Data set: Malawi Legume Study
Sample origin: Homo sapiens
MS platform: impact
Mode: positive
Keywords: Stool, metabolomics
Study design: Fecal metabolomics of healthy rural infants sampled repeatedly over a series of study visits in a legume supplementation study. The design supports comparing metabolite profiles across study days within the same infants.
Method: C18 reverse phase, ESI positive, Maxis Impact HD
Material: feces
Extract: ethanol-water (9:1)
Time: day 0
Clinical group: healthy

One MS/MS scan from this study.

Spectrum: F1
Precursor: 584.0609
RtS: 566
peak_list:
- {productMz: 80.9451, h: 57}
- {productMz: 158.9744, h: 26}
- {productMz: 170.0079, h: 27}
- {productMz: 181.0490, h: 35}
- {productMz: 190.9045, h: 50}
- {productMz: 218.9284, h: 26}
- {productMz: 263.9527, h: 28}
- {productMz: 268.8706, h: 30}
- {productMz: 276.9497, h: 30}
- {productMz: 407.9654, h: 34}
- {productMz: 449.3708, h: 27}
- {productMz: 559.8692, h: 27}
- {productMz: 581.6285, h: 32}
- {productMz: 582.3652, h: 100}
Likely inorganic or metal-containing ion.
